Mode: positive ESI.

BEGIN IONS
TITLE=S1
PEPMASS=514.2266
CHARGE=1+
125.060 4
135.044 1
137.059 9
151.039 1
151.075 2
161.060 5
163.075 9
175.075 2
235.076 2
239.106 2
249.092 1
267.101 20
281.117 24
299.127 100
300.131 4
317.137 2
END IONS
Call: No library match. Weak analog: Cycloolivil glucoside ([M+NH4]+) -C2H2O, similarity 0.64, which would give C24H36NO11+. No confident formula. It comes off at 7.9 min.

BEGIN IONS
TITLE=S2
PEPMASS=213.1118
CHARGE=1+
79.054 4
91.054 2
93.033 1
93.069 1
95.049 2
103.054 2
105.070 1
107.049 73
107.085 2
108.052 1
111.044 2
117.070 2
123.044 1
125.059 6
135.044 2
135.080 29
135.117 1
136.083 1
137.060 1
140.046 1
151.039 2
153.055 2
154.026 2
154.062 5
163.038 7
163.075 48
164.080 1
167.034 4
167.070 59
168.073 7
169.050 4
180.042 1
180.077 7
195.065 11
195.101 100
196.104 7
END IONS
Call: Tentatively 4-(3-hydroxypropyl)-2,6-dimethoxyphenol, COc1cc(CCCO)cc(OC)c1O (C11H16O4, [M+H]+). Likely class: Phenols. It comes off at 7.9 min.
Fragment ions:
195.101: C11H15O3+ (loss of H2O)
169.050: C8H9O4+ (loss of C3H8)
167.070: C9H11O3+ (loss of C2H6O)
163.075: C10H11O2+ (loss of CH6O2)
135.080: C9H11O+ (loss of C2H6O3)
125.059: C7H9O2+ (loss of C4H8O2)
107.049: C7H7O+
Ranked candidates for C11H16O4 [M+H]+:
4-(3-hydroxypropyl)-2,6-dimethoxyphenol, COc1cc(CCCO)cc(OC)c1O, p=66%
something else, p=34%

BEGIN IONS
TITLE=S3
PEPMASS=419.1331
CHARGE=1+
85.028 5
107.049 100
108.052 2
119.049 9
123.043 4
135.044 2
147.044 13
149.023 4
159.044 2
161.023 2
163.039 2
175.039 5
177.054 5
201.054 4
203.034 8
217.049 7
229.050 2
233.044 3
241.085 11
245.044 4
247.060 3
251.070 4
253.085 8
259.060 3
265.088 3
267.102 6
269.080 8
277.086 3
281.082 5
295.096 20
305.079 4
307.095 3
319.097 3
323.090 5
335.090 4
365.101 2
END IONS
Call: Tentatively O=C1c2ccc(O)c(C3OC(CO)C(O)C(O)C3O)c2OCC1c1ccc(O)cc1 or a related isomer (C21H22O9, [M+H]+). It comes off at 7.9 min.
Fragment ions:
335.090: C20H15O5+ (loss of CH8O4)
323.090: C19H15O5+ (loss of C2H8O4)
305.079: C19H13O4+
295.096: C18H15O4+
281.082: C17H13O4+
269.080: C16H13O4+
267.102: C17H15O3+
253.085: C16H13O3+
245.044: C13H9O5+
241.085: C15H13O3+
217.049: C12H9O4+
203.034: C11H7O4+
201.054: C12H9O3+
177.054: C10H9O3+
175.039: C10H7O3+
149.023: C8H5O3+
147.044: C9H7O2+
119.049: C8H7O+
107.049: C7H7O+
85.028: C4H5O2+
Ranked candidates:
O=C1c2ccc(O)c(C3OC(CO)C(O)C(O)C3O)c2OCC1c1ccc(O)cc1 as [M+H]+, p=9%
Coatlin A, O=C(c1ccc(O)c(C2OC(CO)C(O)C(O)C2O)c1O)C(O)Cc1ccc(O)cc1 as [M+H-H2O]+, p=6%
something else, p=85%

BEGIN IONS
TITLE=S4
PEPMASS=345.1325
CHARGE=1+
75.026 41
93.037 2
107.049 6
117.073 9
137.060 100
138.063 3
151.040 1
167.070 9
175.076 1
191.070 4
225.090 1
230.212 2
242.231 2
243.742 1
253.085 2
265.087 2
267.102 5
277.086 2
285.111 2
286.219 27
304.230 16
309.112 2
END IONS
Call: C19H21O6+; most likely C19H20O6 as [M+H]+. No structure assigned. It comes off at 7.9 min.
Fragment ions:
267.102: C17H15O3+ (loss of C2H6O3)
191.070: C11H11O3+
167.070: C9H11O3+
137.060: C8H9O2+
107.049: C7H7O+

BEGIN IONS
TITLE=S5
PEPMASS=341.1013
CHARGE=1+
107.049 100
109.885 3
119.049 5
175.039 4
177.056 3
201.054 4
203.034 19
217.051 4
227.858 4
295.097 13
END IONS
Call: Ion formula probably C19H17O6+. It comes off at 7.9 min.
Fragment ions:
295.097: C18H15O4+ (loss of CH2O2)
203.034: C11H7O4+
175.039: C10H7O3+
119.049: C8H7O+
107.049: C7H7O+
Ranked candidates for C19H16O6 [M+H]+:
COC(=O)c1c(C)oc2ccc(OC(C(=O)O)c3ccccc3)cc12, p=11%
something else, p=89%

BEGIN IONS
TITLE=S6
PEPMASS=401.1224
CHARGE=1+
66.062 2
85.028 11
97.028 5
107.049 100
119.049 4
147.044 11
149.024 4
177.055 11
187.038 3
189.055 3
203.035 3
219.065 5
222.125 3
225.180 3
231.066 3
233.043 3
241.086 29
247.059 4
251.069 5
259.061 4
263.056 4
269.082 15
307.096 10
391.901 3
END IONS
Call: Ion formula probably C21H21O8+. It comes off at 7.9 min.
Fragment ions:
307.096: C19H15O4+ (loss of C2H6O4)
269.082: C16H13O4+
251.069: C16H11O3+
241.086: C15H13O3+
219.065: C12H11O4+
177.055: C10H9O3+
149.024: C8H5O3+
147.044: C9H7O2+
107.049: C7H7O+
97.028: C5H5O2+
85.028: C4H5O2+

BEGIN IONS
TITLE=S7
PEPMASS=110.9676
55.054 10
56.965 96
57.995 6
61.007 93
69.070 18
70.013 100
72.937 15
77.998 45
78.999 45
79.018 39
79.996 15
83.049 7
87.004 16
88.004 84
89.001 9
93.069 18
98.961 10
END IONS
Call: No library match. No confident formula. It comes off at 7.9 min.

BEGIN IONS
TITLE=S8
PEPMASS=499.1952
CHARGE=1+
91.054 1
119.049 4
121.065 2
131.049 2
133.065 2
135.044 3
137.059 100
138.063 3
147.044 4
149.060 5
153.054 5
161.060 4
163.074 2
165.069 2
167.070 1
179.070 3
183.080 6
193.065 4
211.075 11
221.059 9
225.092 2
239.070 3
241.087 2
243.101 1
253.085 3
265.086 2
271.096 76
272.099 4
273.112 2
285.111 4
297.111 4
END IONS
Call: Ion formula probably C27H31O9+. Another ion of the same compound would help confirm this. It comes off at 8.0 min.
Fragment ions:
271.096: C16H15O4+
221.059: C15H9O2+
211.075: C14H11O2+
183.080: C13H11O+
153.054: C8H9O3+
149.060: C9H9O2+
137.059: C8H9O2+
119.049: C8H7O+

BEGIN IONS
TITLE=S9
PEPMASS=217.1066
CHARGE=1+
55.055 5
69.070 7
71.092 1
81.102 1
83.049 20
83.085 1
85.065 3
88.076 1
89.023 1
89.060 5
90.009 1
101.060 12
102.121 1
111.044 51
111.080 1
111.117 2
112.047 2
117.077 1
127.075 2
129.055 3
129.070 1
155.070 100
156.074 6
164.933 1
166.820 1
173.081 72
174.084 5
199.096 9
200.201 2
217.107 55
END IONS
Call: Tentatively Lactone G (AA-DEG), O=C1CCCCC(=O)OCCOCCO1 (C10H16O5, [M+H]+). It comes off at 8.0 min.
Fragment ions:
217.107: C10H17O5+ (precursor)
199.096: C10H15O4+ (loss of H2O)
173.081: C8H13O4+ (loss of C2H4O)
155.070: C8H11O3+ (loss of C2H6O2)
111.044: C6H7O2+
101.060: C5H9O2+
89.060: C4H9O2+
83.049: C5H7O+
69.070: C5H9+
55.055: C4H7+
Ranked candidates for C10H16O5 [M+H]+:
Lactone G (AA-DEG), O=C1CCCCC(=O)OCCOCCO1, p=62%
something else, p=38%

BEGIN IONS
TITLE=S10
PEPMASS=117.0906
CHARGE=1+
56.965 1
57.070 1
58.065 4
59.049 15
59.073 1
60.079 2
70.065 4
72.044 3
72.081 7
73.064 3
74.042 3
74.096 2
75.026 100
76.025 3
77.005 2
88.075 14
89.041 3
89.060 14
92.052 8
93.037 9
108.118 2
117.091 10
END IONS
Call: Composition C6H13O2+; not identified further. A better scan would help confirm this. Much of the strong signal is not assigned to this ion. It comes off at 8.0 min.

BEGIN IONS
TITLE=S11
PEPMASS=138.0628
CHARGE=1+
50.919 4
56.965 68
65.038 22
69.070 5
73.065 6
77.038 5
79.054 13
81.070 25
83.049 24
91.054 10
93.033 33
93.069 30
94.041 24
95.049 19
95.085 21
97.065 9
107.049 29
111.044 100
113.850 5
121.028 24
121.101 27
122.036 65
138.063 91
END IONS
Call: Ion formula probably C8H9O2+. The selected precursor is its M+1 isotope peak. It comes off at 8.0 min.

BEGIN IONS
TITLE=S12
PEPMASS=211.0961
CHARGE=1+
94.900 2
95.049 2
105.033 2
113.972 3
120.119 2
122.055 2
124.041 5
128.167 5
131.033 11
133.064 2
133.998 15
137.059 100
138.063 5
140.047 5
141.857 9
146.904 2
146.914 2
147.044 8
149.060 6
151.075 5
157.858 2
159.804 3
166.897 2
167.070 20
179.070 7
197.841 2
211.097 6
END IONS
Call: C11H15O4+; most likely C11H14O4 as [M+H]+. No structure assigned. It comes off at 8.1 min.
Fragment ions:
211.097: C11H15O4+ (precursor)
179.070: C10H11O3+ (loss of CH4O)
167.070: C9H11O3+ (loss of C2H4O)
151.075: C9H11O2+ (loss of C2H4O2)
149.060: C9H9O2+ (loss of C2H6O2)
147.044: C9H7O2+ (loss of C2H8O2)
137.059: C8H9O2+ (loss of C3H6O2)
131.033: C5H7O4+ (loss of C6H8)
Ranked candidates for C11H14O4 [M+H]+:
COC(=O)CCc1ccc(O)c(OC)c1, p=14%
3-hydroxy-4-(4-hydroxy-3-methoxyphenyl)butan-2-one, COc1cc(CC(O)C(C)=O)ccc1O, p=6%
1-hydroxy-4-(4-hydroxy-3-methoxyphenyl)butan-2-one, COc1cc(CCC(=O)CO)ccc1O, p=4%
something else, p=76%

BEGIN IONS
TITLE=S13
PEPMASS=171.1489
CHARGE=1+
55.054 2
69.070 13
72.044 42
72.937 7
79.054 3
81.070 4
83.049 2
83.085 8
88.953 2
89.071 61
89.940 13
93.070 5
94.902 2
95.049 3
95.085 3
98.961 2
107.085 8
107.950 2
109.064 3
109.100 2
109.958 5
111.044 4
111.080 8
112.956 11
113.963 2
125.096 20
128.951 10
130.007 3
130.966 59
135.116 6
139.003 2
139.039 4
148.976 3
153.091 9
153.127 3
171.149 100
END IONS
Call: Tentatively 3-Cyclohexyl-1,1-dimethylurea, CN(C)C(=O)NC1CCCCC1 or a related isomer (C9H18N2O, [M+H]+). It comes off at 8.1 min.
Fragment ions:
171.149: C9H19N2O+ (precursor)
125.096: C8H13O+ (loss of CH6N2)
111.080: C7H11O+ (loss of C2H8N2)
107.085: C8H11+ (loss of CH8N2O)
95.085: C7H11+ (loss of C2H8N2O)
93.070: C7H9+ (loss of C2H10N2O)
89.071: C3H9N2O+ (loss of C6H10)
83.085: C6H11+ (loss of C3H8N2O)
81.070: C6H9+ (loss of C3H10N2O)
79.054: C6H7+ (loss of C3H12N2O)
72.044: C3H6NO+ (loss of C6H13N)
69.070: C5H9+
Ranked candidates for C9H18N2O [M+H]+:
3-Cyclohexyl-1,1-dimethylurea, CN(C)C(=O)NC1CCCCC1, p=42%
something else, p=58%

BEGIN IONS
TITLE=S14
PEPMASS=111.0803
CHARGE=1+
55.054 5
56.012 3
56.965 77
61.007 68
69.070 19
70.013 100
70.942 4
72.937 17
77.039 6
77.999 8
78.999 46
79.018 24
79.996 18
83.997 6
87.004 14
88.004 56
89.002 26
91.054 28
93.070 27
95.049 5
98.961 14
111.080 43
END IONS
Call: C7H11O+; most likely C7H10O as [M+H]+. No structure assigned. Much of the strong signal is not assigned to this ion. It comes off at 8.2 min.

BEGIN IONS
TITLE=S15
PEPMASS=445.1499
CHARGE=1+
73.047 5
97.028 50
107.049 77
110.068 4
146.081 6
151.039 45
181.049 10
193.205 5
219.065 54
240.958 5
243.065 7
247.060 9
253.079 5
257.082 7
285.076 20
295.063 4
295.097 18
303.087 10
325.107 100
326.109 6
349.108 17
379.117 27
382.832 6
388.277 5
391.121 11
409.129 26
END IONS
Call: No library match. Ranked ion formulas (unconfirmed): C24H21N4O5+ (score 0.30, explains 88%). Losses from the precursor: 2 H2O to 409.129. Small ions: 146.081 C6H12NO3+, 107.049 C7H7O+, 97.028 C5H5O2+. It comes off at 8.2 min.

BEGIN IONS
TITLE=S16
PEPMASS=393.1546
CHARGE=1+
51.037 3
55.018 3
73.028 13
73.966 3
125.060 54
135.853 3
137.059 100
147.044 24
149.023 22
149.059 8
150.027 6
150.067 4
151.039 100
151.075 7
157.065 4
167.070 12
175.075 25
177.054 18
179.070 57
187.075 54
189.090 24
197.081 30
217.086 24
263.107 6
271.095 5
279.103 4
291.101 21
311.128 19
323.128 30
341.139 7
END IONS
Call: Ion formula probably C20H25O8+. It comes off at 8.2 min.
Fragment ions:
311.128: C19H19O4+ (loss of CH6O4)
291.101: C19H15O3+
271.095: C16H15O4+
263.107: C18H15O2+
217.086: C13H13O3+
197.081: C10H13O4+
189.090: C12H13O2+
187.075: C12H11O2+
179.070: C10H11O3+
177.054: C10H9O3+
175.075: C11H11O2+
167.070: C9H11O3+
157.065: C11H9O+
151.075: C9H11O2+
151.039: C8H7O3+
149.059: C9H9O2+
149.023: C8H5O3+
147.044: C9H7O2+
137.059: C8H9O2+
125.060: C7H9O2+
73.028: C3H5O2+

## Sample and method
The study covers: Aspergillaceae sp., Meruliaceae sp.
MS platform: Q Exactive Plus
Preparation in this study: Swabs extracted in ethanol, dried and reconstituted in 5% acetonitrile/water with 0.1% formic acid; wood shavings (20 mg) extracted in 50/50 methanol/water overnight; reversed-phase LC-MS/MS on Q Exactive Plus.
Extract: 50/50 methanol/water
Material: unwetted wood shavings
Dataset: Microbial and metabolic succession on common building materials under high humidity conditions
